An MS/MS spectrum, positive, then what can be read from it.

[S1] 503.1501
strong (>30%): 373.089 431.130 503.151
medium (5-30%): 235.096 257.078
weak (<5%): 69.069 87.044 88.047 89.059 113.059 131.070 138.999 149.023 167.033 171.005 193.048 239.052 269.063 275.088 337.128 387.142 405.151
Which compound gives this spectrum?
Best ion formula, uncertain: C23H28NaO11+. It comes off at 13.5 min.
Peaks: m/z 503.151 C23H28NaO11+ (precursor); m/z 431.130 C20H24NaO9+; m/z 405.151 C19H26NaO8+; m/z 387.142 C19H24NaO7+; m/z 373.089 C17H18NaO8+; m/z 275.088 C13H16NaO5+; m/z 269.063 C10H14NaO7+; m/z 257.078 C13H14NaO4+; m/z 239.052 C9H12NaO6+; m/z 235.096 C13H15O4+; m/z 149.023 C8H5O3+; m/z 87.044 C4H7O2+

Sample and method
Source given for the study: environmental samples
MS platform: LTQ Orbitrap Elite
Study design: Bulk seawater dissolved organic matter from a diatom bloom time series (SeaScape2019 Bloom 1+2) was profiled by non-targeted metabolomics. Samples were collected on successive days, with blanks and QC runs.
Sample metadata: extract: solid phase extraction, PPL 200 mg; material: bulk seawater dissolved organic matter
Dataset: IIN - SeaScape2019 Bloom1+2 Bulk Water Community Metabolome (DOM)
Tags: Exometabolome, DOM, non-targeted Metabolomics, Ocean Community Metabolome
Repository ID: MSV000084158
